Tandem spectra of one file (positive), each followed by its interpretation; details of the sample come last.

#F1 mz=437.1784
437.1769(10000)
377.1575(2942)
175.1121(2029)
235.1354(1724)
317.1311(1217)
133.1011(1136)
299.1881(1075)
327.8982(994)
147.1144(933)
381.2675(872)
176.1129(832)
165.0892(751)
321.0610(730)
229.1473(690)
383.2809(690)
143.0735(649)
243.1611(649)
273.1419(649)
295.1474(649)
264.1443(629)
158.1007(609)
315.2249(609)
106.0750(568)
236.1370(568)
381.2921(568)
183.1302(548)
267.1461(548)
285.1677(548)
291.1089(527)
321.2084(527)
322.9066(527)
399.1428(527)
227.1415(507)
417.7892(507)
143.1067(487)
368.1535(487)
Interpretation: Best ion formula, uncertain: C20H30NaO9+. A better scan would help confirm this. RT 4.2 min.

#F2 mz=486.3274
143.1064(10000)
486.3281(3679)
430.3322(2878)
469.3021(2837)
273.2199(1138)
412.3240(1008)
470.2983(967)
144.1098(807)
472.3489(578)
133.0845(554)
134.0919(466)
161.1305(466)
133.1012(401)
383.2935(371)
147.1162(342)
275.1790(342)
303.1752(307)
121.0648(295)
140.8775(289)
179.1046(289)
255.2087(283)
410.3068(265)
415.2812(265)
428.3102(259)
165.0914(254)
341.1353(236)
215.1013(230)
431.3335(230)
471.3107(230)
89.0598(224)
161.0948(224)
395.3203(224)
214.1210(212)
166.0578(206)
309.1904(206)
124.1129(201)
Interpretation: Tentatively CCCCCC(=O)OCCOCCOCCOCCOCCOCCOCCOCCO (C22H44O10, [M+NH4]+). (p = 0.56). RT 4.3 min.
Chance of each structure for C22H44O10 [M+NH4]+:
- CCCCCC(=O)OCCOCCOCCOCCOCCOCCOCCOCCO, p=56%
- something else, p=44%
Annotated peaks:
- 133.0845 C6H13O3+
- 133.1012 C10H13+
- 143.1064 C8H15O2+
- 486.3281 precursor

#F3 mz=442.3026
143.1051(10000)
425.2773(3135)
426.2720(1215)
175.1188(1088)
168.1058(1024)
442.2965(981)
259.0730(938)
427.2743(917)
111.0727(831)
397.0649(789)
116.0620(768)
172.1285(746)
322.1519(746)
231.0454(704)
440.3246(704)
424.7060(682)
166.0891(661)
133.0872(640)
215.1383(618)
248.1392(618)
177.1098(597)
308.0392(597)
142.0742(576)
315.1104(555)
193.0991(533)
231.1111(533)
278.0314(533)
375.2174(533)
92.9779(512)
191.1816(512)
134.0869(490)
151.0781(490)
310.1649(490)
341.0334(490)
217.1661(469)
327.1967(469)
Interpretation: The ion is C20H44NO9+. A better scan would help confirm this. Some main peaks are unassigned, so the spectrum may be mixed. RT 4.2 min.

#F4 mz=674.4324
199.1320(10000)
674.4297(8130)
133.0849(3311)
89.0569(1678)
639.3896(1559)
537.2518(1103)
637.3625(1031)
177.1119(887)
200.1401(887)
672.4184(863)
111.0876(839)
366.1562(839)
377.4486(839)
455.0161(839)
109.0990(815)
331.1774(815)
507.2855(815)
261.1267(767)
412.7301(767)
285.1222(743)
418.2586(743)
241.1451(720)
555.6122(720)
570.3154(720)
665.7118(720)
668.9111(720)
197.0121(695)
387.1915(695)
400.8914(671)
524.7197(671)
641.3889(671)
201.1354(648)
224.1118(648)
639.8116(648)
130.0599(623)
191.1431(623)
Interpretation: C31H64NO14+; most likely C31H60O14 as [M+NH4]+. No structure assigned. A better scan would help confirm this. (p = 0.71). RT 4.2 min.
Annotated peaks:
- 133.0849 C6H13O3+
- 177.1119 C8H17O4+
- 191.1431 C13H19O+
- 199.1320 C11H19O3+
- 224.1118 C8H18NO6+
- 261.1267 C19H17O+
- 639.3896 C31H59O13+ (H2O + NH3 lost)
- 674.4297 precursor

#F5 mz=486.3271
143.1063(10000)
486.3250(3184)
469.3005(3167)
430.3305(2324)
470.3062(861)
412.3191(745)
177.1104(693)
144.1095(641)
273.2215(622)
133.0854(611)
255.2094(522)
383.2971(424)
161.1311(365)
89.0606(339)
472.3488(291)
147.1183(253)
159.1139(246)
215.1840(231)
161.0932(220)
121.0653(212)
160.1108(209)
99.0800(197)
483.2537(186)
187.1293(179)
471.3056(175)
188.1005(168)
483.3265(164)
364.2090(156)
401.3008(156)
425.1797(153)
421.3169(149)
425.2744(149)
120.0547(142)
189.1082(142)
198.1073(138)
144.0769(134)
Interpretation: Tentatively CCCCCC(=O)OCCOCCOCCOCCOCCOCCOCCOCCO (C22H44O10, [M+NH4]+). (p = 0.57). RT 4.2 min.
Chance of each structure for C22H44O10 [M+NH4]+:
- CCCCCC(=O)OCCOCCOCCOCCOCCOCCOCCOCCO, p=57%
- something else, p=43%
Annotated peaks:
- 133.0854 C6H13O3+
- 143.1063 C8H15O2+
- 177.1104 C8H17O4+
- 255.2094 C19H27+
- 469.3005 C22H45O10+ (NH3 lost)
- 486.3250 precursor

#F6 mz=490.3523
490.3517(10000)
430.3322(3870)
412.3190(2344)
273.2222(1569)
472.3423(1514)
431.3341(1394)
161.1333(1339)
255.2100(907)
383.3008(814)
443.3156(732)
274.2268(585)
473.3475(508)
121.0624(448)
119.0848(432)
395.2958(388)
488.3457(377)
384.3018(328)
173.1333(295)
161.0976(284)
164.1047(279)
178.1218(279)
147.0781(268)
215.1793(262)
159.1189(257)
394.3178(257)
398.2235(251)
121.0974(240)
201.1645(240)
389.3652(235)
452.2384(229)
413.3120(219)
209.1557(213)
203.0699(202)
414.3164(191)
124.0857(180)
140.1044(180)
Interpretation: The ion is C29H48NO5+. A better scan would help confirm this. (p = 0.94). RT 4.2 min.
Annotated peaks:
- 119.0848 C9H11+
- 178.1218 C11H16NO+
- 203.0699 C12H11O3+
- 215.1793 C16H23+
- 255.2100 C19H27+
- 412.3190 C27H42NO2+ (C2H6O3 lost)
- 430.3322 C27H44NO3+ (C2H4O2 lost)
- 443.3156 C28H43O4+ (CH5NO lost)
- 472.3423 C29H46NO4+ (H2O lost)

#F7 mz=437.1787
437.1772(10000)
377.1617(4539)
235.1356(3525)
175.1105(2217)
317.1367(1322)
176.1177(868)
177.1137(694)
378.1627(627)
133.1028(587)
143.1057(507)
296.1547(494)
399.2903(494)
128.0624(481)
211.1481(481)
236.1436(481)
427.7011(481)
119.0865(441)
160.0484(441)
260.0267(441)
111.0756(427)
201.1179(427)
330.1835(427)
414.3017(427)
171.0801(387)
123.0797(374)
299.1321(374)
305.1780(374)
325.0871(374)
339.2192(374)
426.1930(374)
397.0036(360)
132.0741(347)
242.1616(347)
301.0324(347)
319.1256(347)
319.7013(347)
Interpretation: Best ion formula, uncertain: C20H30NaO9+. A better scan would help confirm this. RT 4.2 min.

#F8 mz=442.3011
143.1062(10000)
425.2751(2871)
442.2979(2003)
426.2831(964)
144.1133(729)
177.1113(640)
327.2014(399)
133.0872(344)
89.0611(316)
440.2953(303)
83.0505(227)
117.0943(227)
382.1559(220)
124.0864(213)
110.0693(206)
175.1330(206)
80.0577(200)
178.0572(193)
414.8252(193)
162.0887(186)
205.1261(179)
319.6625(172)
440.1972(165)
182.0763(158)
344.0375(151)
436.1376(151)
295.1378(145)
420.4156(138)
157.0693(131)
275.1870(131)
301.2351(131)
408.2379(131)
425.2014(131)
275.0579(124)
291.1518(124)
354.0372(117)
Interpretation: [M+NH4]+ of C20H40O9, probably CCCCCC(=O)OCCOCCOCCOCCOCCOCCOCCO. Class: Fatty Acyls. (p = 0.73). RT 4.2 min.
Chance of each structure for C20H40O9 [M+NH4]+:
- CCCCCC(=O)OCCOCCOCCOCCOCCOCCOCCO, p=73%
- something else, p=27%
Annotated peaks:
- 143.1062 C8H15O2+ (*CCOC(=O)CCCCC)
- 177.1113 C8H17O4+ (*CCOCCOCCOCCO)
- 425.2751 C20H41O9+ (NH3 lost)

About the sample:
Organism: Homo sapiens
Acquired on: maXis impact HD
Method: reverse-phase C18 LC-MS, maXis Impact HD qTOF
Material: stool (fecal swab)
Extract: 90% ethanol-water
Data set: American Gut Phase 1 - Metabolomics
Tags: human, stool, fecal, metabolome
